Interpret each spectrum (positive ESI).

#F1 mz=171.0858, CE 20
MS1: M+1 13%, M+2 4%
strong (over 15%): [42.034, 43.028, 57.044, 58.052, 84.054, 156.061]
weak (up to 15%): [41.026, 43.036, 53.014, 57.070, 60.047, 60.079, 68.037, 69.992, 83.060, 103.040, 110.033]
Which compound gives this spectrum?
Composition C6H11N4O2+; not identified further. Class: Diazines. RT = 4.2 min

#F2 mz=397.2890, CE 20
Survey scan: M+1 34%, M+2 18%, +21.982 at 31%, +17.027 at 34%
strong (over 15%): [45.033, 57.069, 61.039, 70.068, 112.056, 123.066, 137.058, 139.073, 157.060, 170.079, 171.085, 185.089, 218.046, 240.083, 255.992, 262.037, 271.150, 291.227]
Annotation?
By mass alone: 57.069 C4H9+, 45.033 C2H5O+. No confident formula. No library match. RT = 4.2 min

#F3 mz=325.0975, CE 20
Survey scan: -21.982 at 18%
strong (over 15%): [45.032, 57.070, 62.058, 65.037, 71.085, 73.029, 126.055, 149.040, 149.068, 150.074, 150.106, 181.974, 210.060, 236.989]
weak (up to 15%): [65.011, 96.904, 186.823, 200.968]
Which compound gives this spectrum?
Losses from the precursor: C6H8O6 to 149.068. By mass alone: 73.029 C3H5O2+, 71.085 C5H11+, 62.058 C2H8NO+, 57.070 C4H9+, 45.032 C2H5O+. No confident formula. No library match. RT = 4.2 min

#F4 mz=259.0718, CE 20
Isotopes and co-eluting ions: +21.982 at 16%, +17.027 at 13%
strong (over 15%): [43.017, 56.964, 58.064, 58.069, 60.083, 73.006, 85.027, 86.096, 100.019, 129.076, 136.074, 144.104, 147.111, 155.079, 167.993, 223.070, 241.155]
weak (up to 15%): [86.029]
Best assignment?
By mass alone: 86.096 C5H12N+, 58.064 C3H8N+, 43.017 C2H3O+. Candidate ion formulas, none certain: C10H15N2O4S+ 0.08. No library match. RT = 4.2 min

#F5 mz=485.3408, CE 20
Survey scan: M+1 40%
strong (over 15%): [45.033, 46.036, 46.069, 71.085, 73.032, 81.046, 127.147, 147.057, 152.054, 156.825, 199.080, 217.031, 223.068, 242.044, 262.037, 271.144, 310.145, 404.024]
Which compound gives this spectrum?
By mass alone: 127.147 C9H19+, 81.046 C4H5N2+, 71.085 C5H11+, 45.033 C2H5O+. No confident formula. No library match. RT = 4.2 min

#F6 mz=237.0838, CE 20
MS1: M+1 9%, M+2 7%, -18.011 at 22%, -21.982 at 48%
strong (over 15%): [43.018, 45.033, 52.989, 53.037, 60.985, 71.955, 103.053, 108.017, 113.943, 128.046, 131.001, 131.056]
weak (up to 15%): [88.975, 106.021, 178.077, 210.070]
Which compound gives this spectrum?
By mass alone: 45.033 C2H5O+, 43.018 C2H3O+. No confident formula. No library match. RT = 4.2 min

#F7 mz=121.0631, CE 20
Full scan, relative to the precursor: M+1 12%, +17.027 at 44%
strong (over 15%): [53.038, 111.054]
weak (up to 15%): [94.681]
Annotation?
Best ion formula, uncertain: C8H9O+. A better scan would help confirm this. RT = 4.2 min

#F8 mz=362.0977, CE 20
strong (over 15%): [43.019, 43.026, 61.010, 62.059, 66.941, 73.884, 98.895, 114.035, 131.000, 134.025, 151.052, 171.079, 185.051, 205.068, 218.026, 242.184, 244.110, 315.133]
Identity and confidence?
By mass alone: 62.059 C2H8NO+, 43.019 C2H3O+. No confident formula. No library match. RT = 4.2 min

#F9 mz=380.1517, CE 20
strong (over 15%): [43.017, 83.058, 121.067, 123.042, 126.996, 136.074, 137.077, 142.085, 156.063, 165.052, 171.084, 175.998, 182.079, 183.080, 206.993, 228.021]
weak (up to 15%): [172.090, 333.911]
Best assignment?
By mass alone: 43.017 C2H3O+. No confident formula. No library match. RT = 4.3 min

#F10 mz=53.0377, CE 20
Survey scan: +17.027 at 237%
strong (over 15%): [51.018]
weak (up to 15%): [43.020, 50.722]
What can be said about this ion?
Composition C4H5+; not identified further. May be an in-source fragment. RT = 4.3 min

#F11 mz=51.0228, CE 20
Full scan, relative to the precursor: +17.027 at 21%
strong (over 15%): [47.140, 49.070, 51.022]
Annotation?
Best ion formula, uncertain: C4H3+. May be an in-source fragment. RT = 4.3 min

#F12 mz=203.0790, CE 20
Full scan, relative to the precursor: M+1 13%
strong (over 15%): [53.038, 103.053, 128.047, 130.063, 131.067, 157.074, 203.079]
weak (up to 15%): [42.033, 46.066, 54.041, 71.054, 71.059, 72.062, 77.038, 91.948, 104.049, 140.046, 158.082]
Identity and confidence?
Losses from the precursor: CH2O2 to 157.074, C2H5NO2 to 128.047. C11H11N2O2+; most likely C11H10N2O2 as [M+H]+. No structure assigned. A better scan would help confirm this. RT = 4.4 min.
Chance of each structure for C11H10N2O2 [M+H]+: Imino-tryptophan, N=C(Cc1c[nH]c2ccccc12)C(=O)O (0.09) | 2-(1H-1,4-benzodiazepin-3-yl)acetic acid, O=C(O)CC1=CNc2ccccc2C=N1 (0.03) | not listed (0.88)

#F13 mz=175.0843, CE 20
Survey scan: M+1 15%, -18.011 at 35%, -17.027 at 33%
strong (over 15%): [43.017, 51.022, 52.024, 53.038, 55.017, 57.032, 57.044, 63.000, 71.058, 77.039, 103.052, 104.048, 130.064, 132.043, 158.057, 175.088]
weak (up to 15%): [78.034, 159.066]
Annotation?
Losses from the precursor: NH3 to 158.057, CH3NO to 130.064. Best ion formula, uncertain: C10H11N2O+. A better scan would help confirm this. RT = 4.4 min.
Chance of each structure for C10H10N2O [M+H]+: 6-Phenyl-2,3,4,5-tetrahydropyridazin-3-one, O=C1CCC(c2ccccc2)=NN1 (0.12) | not listed (0.88)

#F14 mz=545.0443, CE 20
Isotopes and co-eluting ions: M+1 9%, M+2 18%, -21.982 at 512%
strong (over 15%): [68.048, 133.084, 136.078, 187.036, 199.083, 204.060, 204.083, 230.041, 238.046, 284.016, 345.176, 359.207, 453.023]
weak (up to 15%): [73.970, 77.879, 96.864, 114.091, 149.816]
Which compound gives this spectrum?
Tentatively tyrosine O-sulfate, NC(Cc1ccc(OS(=O)(=O)O)cc1)C(=O)O (C9H11NO6S, [2M+Na]+). Class: Carboxylic acids and derivatives. This ion alone may not settle the call. RT = 4.4 min

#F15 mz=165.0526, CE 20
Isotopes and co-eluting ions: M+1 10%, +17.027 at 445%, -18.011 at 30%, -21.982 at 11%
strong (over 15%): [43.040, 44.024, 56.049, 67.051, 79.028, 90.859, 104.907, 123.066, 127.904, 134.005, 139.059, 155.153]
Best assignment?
Composition C9H9O3+; not identified further. A better scan would help confirm this. Some main peaks are unassigned, so the spectrum may be mixed. RT = 4.4 min

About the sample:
Sample origin: Homo sapiens
Mass spectrometer: Bruker TIMS tof MS
Preparation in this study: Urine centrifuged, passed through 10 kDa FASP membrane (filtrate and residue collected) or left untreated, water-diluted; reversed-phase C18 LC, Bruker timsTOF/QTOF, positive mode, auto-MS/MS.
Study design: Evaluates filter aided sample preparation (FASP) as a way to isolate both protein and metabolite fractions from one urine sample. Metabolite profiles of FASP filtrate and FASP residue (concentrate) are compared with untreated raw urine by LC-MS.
Sample metadata: extract: FASP filtrate; material: urine; factor: Metabolite peak Area; chromatography: Reversed phase; Bruker Intensity Solo 1.8 C18-2 (2.1 × 100 mm 1.8 μm 90 Å)
Project: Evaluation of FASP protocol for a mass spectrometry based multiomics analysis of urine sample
